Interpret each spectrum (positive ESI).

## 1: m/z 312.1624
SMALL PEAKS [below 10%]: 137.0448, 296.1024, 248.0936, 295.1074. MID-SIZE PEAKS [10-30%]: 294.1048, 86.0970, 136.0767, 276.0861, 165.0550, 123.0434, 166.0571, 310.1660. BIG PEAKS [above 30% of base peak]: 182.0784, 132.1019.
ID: Small ions: 86.0970 C5H12N+. Possible markers: 86.0970 (leucine or isoleucine immonium). Tentative formulas, best first: C12H26NO8+, score 0.08. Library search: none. Observed at 30 s.

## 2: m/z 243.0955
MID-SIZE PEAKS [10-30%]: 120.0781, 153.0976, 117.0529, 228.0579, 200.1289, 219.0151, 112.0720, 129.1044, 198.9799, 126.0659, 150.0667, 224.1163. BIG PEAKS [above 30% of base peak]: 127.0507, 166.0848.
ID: C10H15N2O5+; most likely C10H14N2O5 as [M+H]+. No structure assigned. This scan alone may not settle the call. Observed at 44 s.
Peak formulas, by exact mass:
  117.0529 = C5H9O3+
  127.0507 = C5H7N2O2+
  166.0848 = C9H12NO2+ (CH3NO3 lost)
Possible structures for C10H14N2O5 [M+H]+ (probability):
  Thymidine, Cc1cn(C2CC(O)C(CO)O2)c(=O)[nH]c1=O 19%
  something else 81%

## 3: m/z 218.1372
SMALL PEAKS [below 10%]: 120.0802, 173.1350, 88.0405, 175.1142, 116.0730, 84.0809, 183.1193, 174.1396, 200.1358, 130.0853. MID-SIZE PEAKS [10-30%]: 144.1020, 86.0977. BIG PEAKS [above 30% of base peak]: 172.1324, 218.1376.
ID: Composition C10H20NO4+; not identified further. Class: Carboxylic acids and derivatives. This scan alone may not settle the call. Observed at 112 s.
Peak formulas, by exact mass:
  120.0802 = C8H10N+ (C2H10O4 lost)
  144.1020 = C7H14NO2+ (C3H6O2 lost)
  172.1324 = C9H18NO2+ (CH2O2 lost)
  218.1376 = precursor

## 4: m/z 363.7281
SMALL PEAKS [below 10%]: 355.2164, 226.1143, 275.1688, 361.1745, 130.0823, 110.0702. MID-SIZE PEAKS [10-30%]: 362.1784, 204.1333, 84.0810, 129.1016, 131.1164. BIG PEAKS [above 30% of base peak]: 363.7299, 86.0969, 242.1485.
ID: Small ions: 86.0969 C5H12N+, 84.0810 C5H10N+. Possible markers: 86.0969 (leucine or isoleucine immonium), 84.0810 (lysine or pipecolate immonium). No confident formula. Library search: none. Observed at 131 s.

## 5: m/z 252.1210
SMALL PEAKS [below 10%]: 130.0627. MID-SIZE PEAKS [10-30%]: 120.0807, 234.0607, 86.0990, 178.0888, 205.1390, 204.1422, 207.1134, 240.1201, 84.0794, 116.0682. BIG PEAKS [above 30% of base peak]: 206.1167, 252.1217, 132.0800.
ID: C13H18NO4+; most likely C13H17NO4 as [M+H]+. No structure assigned. Observed at 132 s.
Peak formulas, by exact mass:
  84.0794 = C5H10N+
  120.0807 = C8H10N+
  132.0800 = C9H10N+
  206.1167 = C12H16NO2+ (CH2O2 lost)
  252.1217 = precursor

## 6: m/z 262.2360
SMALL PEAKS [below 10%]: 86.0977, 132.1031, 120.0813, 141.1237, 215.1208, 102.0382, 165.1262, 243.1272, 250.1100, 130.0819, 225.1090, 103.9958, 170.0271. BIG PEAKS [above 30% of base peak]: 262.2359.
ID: No confident formula. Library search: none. Observed at 149 s.

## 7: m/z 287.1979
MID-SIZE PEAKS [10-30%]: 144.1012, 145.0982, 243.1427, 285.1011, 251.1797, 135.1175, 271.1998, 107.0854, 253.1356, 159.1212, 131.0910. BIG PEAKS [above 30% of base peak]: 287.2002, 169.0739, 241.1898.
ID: Ion formula probably C19H27O2+. This scan alone may not settle the call. Much of the strong signal is not assigned to this ion. Observed at 182 s.

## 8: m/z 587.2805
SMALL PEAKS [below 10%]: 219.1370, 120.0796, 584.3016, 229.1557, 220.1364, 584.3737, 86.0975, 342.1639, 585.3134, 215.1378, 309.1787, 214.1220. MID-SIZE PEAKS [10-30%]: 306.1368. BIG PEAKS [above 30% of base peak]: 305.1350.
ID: Ion formula probably C30H44NaO10+. Observed at 191 s.
Peak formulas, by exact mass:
  215.1378 = C13H20NaO+
  219.1370 = C14H19O2+
  309.1787 = C19H26NaO2+

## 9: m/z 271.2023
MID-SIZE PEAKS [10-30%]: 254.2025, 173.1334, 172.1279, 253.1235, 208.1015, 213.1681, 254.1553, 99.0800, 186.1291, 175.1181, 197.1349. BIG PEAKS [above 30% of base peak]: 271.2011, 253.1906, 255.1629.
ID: Mass differences fit H2O to 253.1906. No confident formula. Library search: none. Observed at 199 s.

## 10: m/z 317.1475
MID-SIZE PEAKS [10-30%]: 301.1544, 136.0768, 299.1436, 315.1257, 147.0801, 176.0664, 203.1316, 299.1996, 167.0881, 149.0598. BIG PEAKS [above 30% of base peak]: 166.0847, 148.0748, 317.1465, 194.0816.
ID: Ion formula probably C17H21N2O4+. Observed at 224 s.
Peak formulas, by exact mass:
  147.0801 = C10H11O+
  148.0748 = C9H10NO+
  149.0598 = C9H9O2+
  166.0847 = C9H12NO2+
  194.0816 = C10H12NO3+
  317.1465 = precursor

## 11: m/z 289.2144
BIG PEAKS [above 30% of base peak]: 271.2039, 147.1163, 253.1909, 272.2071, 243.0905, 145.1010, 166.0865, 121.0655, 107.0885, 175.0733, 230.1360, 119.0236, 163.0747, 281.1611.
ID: Mass differences fit H2O to 271.2039. Small ions: 147.1163 C11H15+, 145.1010 C11H13+. No confident formula. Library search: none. Observed at 229 s.

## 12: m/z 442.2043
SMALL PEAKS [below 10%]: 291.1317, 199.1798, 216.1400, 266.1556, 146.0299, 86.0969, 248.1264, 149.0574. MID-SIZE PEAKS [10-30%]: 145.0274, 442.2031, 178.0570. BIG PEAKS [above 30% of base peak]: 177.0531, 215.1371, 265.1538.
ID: [M+H]+ of C24H28N2O6; a weak lead is Diferuloyl putrescine, COc1cc(C=CC(=O)NCCCCNC(=O)C=Cc2ccc(O)c(OC)c2)ccc1O or something close to it. What was isolated is the M+1 isotope of that ion. Observed at 233 s.

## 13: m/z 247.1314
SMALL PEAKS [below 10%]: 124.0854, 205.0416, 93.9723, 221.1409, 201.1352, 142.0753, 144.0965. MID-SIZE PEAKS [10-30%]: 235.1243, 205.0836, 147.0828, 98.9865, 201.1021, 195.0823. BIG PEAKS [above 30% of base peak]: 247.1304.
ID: Ion formula probably C15H19O3+. This scan alone may not settle the call. Observed at 241 s.

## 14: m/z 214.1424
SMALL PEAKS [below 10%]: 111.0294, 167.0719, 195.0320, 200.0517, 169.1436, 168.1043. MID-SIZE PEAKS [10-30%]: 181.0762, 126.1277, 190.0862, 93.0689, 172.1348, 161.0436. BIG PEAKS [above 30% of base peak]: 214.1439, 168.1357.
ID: C11H20NO3+; most likely C11H19NO3 as [M+H]+. No structure assigned. Observed at 243 s.

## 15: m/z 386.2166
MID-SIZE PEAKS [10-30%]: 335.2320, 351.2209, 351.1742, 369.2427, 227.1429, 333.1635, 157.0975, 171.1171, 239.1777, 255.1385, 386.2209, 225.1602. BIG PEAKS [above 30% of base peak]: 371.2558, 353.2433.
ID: No confident formula. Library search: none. Observed at 249 s.

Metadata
Sample origin: Mus musculus
MS platform: maXis
Antibiotics: none
Method: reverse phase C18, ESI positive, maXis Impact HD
Material: feces
Time: 5 months
Health: FVB, NASH driven HCC
Treatment: high-fat diet
Strain: C57Bl/6
Extract: ethanol-water (9:1)
Study: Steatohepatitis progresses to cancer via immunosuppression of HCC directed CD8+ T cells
